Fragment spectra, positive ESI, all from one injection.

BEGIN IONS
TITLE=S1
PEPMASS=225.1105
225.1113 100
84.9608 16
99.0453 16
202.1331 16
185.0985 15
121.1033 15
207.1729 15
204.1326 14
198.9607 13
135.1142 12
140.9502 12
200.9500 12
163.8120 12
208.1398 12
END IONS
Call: Ion formula C10H18NaO4+; adduct and structure open. This ion alone may not settle the call. Some main peaks are unassigned, so the spectrum may be mixed. Observed at 4.0 min.

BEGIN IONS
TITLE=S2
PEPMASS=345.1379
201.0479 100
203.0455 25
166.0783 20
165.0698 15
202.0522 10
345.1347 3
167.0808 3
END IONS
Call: [M+H]+ of C19H21ClN2O2; a weak lead is De(carboxymethoxy) cetirizine acetic acid, O=C(O)CN1CCN(C(c2ccccc2)c2ccc(Cl)cc2)CC1 or something close to it. Class: Benzene and substituted derivatives. Confidence 0.53. Observed at 4.4 min.
Structure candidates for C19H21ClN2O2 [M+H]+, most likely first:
- 0.46 De(carboxymethoxy) cetirizine acetic acid, O=C(O)CN1CCN(C(c2ccccc2)c2ccc(Cl)cc2)CC1
- 0.54 not listed
Assigned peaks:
- 201.0479 = C13H10Cl+
- 345.1347 = C19H22ClN2O2+ (precursor)

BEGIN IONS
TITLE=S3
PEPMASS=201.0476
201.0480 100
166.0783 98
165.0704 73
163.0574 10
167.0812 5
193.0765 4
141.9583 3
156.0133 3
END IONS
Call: Ion formula C13H10Cl+; adduct and structure open. A better scan would help confirm this. Confidence 0.97. Observed at 4.4 min.
Structure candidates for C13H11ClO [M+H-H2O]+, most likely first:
- 0.37 4-Chlorobenzhydrol, OC(c1ccccc1)c1ccc(Cl)cc1
- 0.20 (2-chlorophenyl)(phenyl)methanol, OC(c1ccccc1)c1ccccc1Cl
- 0.43 not listed
Assigned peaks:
- 165.0704 = C13H9+ (HCl lost)
- 201.0480 = C13H10Cl+ (precursor)

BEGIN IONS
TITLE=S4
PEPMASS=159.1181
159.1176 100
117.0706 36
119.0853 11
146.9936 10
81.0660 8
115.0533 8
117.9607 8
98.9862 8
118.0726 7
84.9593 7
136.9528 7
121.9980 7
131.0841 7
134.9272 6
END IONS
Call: Ion formula probably C12H15+. A better scan would help confirm this. Observed at 4.6 min.

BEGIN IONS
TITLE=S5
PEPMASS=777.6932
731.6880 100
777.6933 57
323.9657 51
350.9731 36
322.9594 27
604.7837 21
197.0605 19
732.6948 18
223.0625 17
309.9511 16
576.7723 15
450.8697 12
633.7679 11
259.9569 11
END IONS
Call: Ion formula C47H94NaO6+; adduct and structure open. Some main peaks are unassigned, so the spectrum may be mixed. Observed at 4.6 min.

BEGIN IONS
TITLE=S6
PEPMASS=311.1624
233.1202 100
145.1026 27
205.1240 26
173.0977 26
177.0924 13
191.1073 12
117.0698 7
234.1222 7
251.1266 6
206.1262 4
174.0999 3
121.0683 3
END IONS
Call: Low-mass fragments fit 145.1026 C11H13+. Formula candidates: C15H23N2O5+, score 0.11. Observed at 4.7 min.

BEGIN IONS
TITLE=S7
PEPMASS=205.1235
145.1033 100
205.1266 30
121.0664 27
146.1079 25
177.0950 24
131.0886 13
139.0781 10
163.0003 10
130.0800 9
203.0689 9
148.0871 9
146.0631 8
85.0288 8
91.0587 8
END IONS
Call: Ion formula probably C13H17O2+. Confidence 0.71. Observed at 4.7 min.
Assigned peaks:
- 85.0288 = C4H5O2+
- 121.0664 = C8H9O+ (C5H8O lost)
- 145.1033 = C11H13+ (C2H4O2 lost)

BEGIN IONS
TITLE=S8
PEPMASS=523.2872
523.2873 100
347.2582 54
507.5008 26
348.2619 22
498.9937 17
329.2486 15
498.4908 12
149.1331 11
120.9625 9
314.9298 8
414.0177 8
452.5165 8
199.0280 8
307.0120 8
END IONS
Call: Ion formula probably C26H44NaO9+. A better scan would help confirm this. Observed at 5.0 min.

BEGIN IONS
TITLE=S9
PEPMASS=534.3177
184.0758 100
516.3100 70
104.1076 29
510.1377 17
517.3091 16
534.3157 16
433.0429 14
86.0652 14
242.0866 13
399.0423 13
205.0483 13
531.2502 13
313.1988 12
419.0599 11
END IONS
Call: Tentatively the lipid PC 18:2 (C26H48NO8P, [M+H]+). A better scan would help confirm this. Confidence 0.54. Observed at 5.1 min.
Assigned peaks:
- 104.1076 = C5H14NO+
- 205.0483 = C4H14O7P+
- 516.3100 = C26H47NO7P+ (H2O lost)

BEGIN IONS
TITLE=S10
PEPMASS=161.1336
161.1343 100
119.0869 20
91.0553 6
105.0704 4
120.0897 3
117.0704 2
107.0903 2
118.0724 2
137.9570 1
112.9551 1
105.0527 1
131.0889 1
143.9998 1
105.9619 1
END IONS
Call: Ion formula probably C12H17+. A better scan would help confirm this. Confidence 0.85. Observed at 6.2 min.
Assigned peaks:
- 91.0553 = C7H7+ (C5H10 lost)
- 105.0704 = C8H9+ (C4H8 lost)
- 117.0704 = C9H9+ (C3H8 lost)
- 119.0869 = C9H11+ (C3H6 lost)
- 161.1343 = C12H17+ (precursor)

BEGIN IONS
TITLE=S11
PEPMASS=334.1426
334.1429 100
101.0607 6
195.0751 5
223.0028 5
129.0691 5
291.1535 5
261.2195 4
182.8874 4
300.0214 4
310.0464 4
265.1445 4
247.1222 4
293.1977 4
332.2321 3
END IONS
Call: Ion formula C19H21NNaO3+; adduct and structure open. This ion alone may not settle the call. Observed at 6.6 min.

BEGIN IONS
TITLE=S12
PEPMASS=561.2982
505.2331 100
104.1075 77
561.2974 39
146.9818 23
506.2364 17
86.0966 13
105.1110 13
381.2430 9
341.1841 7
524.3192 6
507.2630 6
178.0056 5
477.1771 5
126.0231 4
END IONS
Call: Low-mass fragments fit 104.1075 C5H14NO+, 86.0966 C5H12N+. Commonly read as 104.1075 (choline), though other structures fit. Observed at 6.6 min.

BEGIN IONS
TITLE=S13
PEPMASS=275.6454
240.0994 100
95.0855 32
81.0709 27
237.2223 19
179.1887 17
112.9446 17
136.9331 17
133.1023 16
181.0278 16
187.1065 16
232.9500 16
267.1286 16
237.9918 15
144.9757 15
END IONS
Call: No annotation. Observed at 6.7 min.

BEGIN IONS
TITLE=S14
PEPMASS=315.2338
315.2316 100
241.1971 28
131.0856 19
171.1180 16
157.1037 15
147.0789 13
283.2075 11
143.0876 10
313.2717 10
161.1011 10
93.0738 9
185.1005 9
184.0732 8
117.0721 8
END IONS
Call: Ion formula probably C21H31O2+. Observed at 7.3 min.

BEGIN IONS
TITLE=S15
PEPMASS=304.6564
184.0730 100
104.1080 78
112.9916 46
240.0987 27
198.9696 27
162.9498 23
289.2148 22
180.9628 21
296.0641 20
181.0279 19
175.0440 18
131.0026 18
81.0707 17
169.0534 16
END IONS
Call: Low-mass fragments fit 104.1080 C5H14NO+, 81.0707 C6H9+. Commonly read as 104.1080 (choline), though other structures fit. Observed at 7.3 min.

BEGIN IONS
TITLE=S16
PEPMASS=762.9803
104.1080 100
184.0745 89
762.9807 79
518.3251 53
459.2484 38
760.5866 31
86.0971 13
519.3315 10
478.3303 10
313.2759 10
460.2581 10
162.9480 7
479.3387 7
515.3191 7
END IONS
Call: Low-mass fragments fit 104.1080 C5H14NO+, 86.0971 C5H12N+. Commonly read as 104.1080 (choline), though other structures fit. Observed at 7.3 min.

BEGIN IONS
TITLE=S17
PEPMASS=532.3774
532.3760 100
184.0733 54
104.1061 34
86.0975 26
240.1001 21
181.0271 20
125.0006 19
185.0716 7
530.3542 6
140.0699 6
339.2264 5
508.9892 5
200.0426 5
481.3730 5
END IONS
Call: C28H55NO6P+; most likely C28H54NO6P as [M+H]+. No structure assigned. Confidence 0.77. Observed at 8.1 min.
Assigned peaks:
- 86.0975 = C5H12N+
- 125.0006 = C2H6O4P+
- 181.0271 = C5H10O5P+
- 184.0733 = C5H15NO4P+
- 240.1001 = C8H19NO5P+
- 532.3760 = C28H55NO6P+ (precursor)

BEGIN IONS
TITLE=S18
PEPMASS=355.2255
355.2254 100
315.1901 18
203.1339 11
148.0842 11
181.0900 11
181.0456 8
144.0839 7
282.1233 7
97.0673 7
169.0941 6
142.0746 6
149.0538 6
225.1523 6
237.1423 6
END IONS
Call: Ion formula probably C21H32NaO3+. A better scan would help confirm this. Observed at 8.2 min.

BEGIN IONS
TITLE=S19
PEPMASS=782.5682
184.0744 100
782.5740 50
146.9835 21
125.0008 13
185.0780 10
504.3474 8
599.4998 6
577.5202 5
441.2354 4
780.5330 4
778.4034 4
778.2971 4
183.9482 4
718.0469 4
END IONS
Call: Ion formula probably C44H81NO8P+. Confidence 0.68. Observed at 8.3 min.
Assigned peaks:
- 125.0008 = C2H6O4P+
- 184.0744 = C5H15NO4P+
- 504.3474 = C26H51NO6P+
- 577.5202 = C37H69O4+
- 782.5740 = C44H81NO8P+ (precursor)

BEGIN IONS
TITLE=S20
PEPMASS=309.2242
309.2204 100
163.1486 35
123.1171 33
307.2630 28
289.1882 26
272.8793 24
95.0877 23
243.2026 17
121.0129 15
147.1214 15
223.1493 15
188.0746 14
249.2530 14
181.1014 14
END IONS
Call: No annotation. Observed at 8.9 min.

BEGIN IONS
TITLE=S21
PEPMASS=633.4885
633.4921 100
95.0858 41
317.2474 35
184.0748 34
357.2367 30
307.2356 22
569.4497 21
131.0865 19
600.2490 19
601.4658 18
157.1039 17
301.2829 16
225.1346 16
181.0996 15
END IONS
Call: The ion at 317.2474 would be the monomer if this is a proton-bound dimer. Precursor loses CH4O to 601.4658. Low-mass fragments fit 131.0865 C10H11+. Observed at 8.9 min.

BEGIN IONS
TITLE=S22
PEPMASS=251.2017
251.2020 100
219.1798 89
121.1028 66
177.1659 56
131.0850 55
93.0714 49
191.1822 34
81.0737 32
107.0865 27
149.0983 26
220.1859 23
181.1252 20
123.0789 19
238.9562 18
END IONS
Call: Ion formula probably C16H27O2+. Observed at 8.9 min.

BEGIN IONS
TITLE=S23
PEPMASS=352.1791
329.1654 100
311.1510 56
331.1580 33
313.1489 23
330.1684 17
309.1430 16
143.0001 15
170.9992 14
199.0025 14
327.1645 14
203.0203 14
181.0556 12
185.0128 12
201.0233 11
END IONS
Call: Unknown. Observed at 9.3 min.

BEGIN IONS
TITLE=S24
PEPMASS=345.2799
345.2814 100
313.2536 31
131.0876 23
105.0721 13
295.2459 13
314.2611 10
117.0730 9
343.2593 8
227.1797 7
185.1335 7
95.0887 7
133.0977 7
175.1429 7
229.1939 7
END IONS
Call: Ion formula probably C23H37O2+. Observed at 9.7 min.

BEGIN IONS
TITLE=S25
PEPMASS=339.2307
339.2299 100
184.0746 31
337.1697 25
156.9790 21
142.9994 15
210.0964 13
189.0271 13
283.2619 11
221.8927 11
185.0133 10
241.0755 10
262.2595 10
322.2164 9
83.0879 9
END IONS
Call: Unknown. Observed at 10.5 min.

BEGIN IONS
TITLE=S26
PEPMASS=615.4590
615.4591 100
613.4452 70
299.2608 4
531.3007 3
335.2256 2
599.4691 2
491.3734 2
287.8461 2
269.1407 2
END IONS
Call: Ion formula probably C36H64NaO6+. A better scan would help confirm this. Observed at 10.5 min.

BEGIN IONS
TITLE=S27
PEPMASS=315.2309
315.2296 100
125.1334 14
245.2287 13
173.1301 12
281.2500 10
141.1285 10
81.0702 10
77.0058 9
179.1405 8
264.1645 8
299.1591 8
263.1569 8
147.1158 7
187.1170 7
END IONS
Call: Ion formula C19H32NaO2+; adduct and structure open. This ion alone may not settle the call. Observed at 10.6 min.

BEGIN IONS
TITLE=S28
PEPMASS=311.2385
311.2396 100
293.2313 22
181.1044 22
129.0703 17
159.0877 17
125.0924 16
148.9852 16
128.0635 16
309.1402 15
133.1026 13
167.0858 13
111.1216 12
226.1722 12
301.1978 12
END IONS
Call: Ion formula probably C22H31O+. Observed at 10.8 min.

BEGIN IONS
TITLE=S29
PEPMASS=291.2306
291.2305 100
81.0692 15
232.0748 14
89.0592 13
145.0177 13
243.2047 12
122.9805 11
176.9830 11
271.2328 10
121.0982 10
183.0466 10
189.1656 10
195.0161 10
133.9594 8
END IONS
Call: Ion formula C17H32NaO2+; adduct and structure open. This ion alone may not settle the call. Observed at 10.9 min.

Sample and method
Organism: Homo sapiens
Mass spectrometer: maXis 4G
Preparation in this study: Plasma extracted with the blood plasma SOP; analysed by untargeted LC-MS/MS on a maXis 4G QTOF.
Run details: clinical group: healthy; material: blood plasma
Title: Nobel twin study blood plasma
Keywords: blood, serum, twins, NAFLD, Cirrhosis
